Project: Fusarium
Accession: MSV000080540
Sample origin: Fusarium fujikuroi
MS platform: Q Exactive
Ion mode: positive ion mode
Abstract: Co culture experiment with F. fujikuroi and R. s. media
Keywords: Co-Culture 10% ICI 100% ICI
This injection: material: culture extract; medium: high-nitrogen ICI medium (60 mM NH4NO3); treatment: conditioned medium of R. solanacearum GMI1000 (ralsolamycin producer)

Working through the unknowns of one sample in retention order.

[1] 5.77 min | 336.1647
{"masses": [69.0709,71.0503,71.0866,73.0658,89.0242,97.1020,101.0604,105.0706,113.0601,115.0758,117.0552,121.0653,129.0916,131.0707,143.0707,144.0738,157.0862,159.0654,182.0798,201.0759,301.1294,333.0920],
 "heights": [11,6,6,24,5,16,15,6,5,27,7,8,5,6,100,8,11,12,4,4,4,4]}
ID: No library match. Formula candidates: C14H26NO8+ (73% of fragment height). If C14H26NO8+: fragments: 159.0654 C7H11O4+, 157.0862 C8H13O3+, 131.0707 C6H11O3+, 129.0916 C7H13O2+, 121.0653 C8H9O+, 117.0552 C5H9O3+, 115.0758 C6H11O2+, 113.0601 C6H9O2+, 105.0706 C8H9+, 101.0604 C5H9O2+, 97.1020 C7H13+, 89.0242 C3H5O3+, 73.0658 C4H9O+, 71.0866 C5H11+, 71.0503 C4H7O+, 69.0709 C5H9+.

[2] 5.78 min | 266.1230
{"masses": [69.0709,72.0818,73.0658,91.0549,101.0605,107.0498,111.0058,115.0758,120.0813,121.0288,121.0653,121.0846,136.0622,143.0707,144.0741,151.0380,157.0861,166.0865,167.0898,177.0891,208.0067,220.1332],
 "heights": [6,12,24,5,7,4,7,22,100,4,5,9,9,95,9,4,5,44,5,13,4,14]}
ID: Ion formula probably C10H20NO7+. This ion alone may not settle the call. Confidence 0.76.
Fragment ions: 166.0865 C9H12NO2+ | 157.0861 C8H13O3+ | 121.0653 C8H9O+ | 121.0288 C7H5O2+ | 120.0813 C8H10N+ | 115.0758 C6H11O2+ | 101.0605 C5H9O2+ | 91.0549 C7H7+ | 73.0658 C4H9O+ | 72.0818 C4H10N+ | 69.0709 C5H9+

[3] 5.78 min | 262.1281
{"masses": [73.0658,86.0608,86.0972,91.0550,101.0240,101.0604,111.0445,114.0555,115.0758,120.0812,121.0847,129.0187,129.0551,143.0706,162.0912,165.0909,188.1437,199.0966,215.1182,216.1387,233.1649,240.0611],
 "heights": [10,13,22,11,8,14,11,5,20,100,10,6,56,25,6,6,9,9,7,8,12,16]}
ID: Ion formula probably C11H20NO6+. This spectrum alone may not be enough to confirm it. Confidence 0.77.
Fragment ions: 199.0966 C10H15O4+ | 165.0909 C10H13O2+ | 162.0912 C10H12NO+ | 129.0551 C6H9O3+ | 129.0187 C5H5O4+ | 120.0812 C8H10N+ | 115.0758 C6H11O2+ | 114.0555 C5H8NO2+ | 111.0445 C6H7O2+ | 101.0604 C5H9O2+ | 101.0240 C4H5O3+ | 91.0550 C7H7+ | 86.0972 C5H12N+ | 86.0608 C4H8NO+ | 73.0658 C4H9O+

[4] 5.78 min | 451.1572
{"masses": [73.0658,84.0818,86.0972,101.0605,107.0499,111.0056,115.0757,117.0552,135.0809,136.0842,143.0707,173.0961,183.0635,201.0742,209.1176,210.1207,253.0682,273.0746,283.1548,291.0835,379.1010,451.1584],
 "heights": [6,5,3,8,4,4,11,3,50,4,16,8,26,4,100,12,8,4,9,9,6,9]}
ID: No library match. No confident formula. Fragments with one fitting formula: 135.0809 C9H11O+, 115.0757 C6H11O2+, 101.0605 C5H9O2+.

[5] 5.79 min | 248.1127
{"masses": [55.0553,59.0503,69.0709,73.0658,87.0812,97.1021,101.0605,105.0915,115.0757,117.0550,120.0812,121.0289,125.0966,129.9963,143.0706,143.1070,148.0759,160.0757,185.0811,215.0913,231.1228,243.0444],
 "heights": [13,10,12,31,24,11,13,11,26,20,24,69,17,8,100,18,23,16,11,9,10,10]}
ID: Ion formula probably C10H18NO6+. Confidence 0.82.
Fragment ions: 185.0811 C9H13O4+ | 148.0759 C9H10NO+ | 143.1070 C8H15O2+ | 125.0966 C8H13O+ | 121.0289 C7H5O2+ | 120.0812 C8H10N+ | 117.0550 C5H9O3+ | 115.0757 C6H11O2+ | 105.0915 C5H13O2+ | 101.0605 C5H9O2+ | 97.1021 C7H13+ | 87.0812 C5H11O+ | 73.0658 C4H9O+ | 69.0709 C5H9+ | 59.0503 C3H7O+ | 55.0553 C4H7+

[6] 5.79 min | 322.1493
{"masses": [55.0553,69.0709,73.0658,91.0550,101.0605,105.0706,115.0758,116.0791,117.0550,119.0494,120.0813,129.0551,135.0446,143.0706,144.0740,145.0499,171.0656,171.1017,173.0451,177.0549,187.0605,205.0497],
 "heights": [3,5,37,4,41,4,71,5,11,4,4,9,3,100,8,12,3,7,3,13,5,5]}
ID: Ion formula probably C13H24NO8+. Confidence 0.75.
Fragment ions: 205.0497 C11H9O4+ | 187.0605 C8H11O5+ | 177.0549 C10H9O3+ | 171.1017 C9H15O3+ | 145.0499 C6H9O4+ | 129.0551 C6H9O3+ | 119.0494 C8H7O+ | 117.0550 C5H9O3+ | 115.0758 C6H11O2+ | 101.0605 C5H9O2+ | 73.0658 C4H9O+ | 69.0709 C5H9+

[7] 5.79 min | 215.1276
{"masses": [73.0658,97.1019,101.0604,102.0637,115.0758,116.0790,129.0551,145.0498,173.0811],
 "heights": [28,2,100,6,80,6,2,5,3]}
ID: Ion formula probably C11H19O4+. Confidence 0.53.
Fragment ions: 145.0498 C6H9O4+ | 115.0758 C6H11O2+ | 101.0604 C5H9O2+ | 73.0658 C4H9O+

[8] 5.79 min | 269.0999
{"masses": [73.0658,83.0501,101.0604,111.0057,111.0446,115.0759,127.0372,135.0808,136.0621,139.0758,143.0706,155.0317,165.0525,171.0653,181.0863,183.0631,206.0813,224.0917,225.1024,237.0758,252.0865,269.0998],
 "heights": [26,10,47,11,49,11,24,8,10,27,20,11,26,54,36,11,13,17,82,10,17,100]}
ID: Ion formula probably C11H18NaO6+. This ion alone may not settle the call. Confidence 0.71.
Fragment ions: 269.0998 C11H18NaO6+ precursor | 183.0631 C7H12NaO4+ | 181.0863 C10H13O3+ | 171.0653 C8H11O4+ | 165.0525 C7H10NaO3+ | 155.0317 C5H8NaO4+ | 139.0758 C8H11O2+ | 135.0808 C9H11O+ | 127.0372 C4H8NaO3+ | 115.0759 C6H11O2+ | 111.0446 C6H7O2+ | 111.0057 C3H4NaO3+ | 101.0604 C5H9O2+ | 83.0501 C5H7O+ | 73.0658 C4H9O+

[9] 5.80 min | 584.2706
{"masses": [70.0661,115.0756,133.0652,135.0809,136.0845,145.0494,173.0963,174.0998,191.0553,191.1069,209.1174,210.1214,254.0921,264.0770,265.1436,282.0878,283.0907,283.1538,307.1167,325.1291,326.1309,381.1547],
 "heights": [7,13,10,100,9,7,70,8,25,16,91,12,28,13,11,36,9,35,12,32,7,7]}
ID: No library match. No confident formula. Fragments with one fitting formula: 135.0809 C9H11O+, 115.0756 C6H11O2+.

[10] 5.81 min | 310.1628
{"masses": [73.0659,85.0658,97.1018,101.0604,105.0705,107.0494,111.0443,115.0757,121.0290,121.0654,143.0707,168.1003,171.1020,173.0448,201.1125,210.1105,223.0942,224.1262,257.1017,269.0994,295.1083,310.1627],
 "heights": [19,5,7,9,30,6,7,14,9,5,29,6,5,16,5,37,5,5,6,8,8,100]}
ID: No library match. No confident formula. Fragments with one fitting formula: 171.1020 C9H15O3+, 115.0757 C6H11O2+, 111.0443 C6H7O2+, 107.0494 C7H7O+, 105.0705 C8H9+, 101.0604 C5H9O2+, 97.1018 C7H13+, 85.0658 C5H9O+.

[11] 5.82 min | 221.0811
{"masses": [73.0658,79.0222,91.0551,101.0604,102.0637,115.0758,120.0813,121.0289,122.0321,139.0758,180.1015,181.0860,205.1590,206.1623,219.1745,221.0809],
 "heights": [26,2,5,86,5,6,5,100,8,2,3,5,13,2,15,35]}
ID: C12H13O4+; most likely C12H12O4 as [M+H]+. No structure assigned. A better scan would help confirm this. Confidence 0.72.
Fragment ions: 221.0809 C12H13O4+ precursor | 121.0289 C7H5O2+ | 101.0604 C5H9O2+ | 91.0551 C7H7+ | 73.0658 C4H9O+

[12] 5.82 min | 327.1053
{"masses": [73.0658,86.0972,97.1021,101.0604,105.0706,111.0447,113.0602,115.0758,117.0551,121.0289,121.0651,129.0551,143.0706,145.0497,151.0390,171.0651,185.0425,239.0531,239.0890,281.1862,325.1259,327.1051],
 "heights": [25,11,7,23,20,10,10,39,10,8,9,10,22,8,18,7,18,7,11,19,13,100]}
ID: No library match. No confident formula. Fragments with one fitting formula: 129.0551 C6H9O3+, 121.0651 C8H9O+, 117.0551 C5H9O3+, 115.0758 C6H11O2+, 113.0602 C6H9O2+, 111.0447 C6H7O2+, 105.0706 C8H9+, 101.0604 C5H9O2+, 97.1021 C7H13+, 86.0972 C5H12N+.

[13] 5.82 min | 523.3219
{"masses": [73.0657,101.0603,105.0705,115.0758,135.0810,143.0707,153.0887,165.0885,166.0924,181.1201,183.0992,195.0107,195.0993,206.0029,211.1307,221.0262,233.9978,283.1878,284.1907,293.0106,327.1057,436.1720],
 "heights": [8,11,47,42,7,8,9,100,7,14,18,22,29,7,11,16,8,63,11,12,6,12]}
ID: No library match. No confident formula. Fragments with one fitting formula: 135.0810 C9H11O+, 115.0758 C6H11O2+, 105.0705 C8H9+, 101.0603 C5H9O2+, 73.0657 C4H9O+.

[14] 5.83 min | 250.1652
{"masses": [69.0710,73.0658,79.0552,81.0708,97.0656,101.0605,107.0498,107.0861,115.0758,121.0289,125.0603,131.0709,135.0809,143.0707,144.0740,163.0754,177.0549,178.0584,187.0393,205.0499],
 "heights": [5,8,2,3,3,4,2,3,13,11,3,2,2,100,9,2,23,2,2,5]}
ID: Ion formula probably C11H24NO5+. Some main peaks are unassigned, so the spectrum may be mixed.

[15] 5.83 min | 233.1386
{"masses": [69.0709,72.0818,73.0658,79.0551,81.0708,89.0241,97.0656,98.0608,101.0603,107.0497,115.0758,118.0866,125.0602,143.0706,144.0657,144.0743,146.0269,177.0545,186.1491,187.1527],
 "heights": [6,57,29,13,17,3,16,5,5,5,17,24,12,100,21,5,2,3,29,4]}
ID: Ion formula probably C11H21O5+. This ion alone may not settle the call. Confidence 0.71.
Fragment ions: 125.0602 C7H9O2+ | 115.0758 C6H11O2+ | 107.0497 C7H7O+ | 101.0603 C5H9O2+ | 97.0656 C6H9O+ | 81.0708 C6H9+ | 79.0551 C6H7+ | 73.0658 C4H9O+ | 69.0709 C5H9+
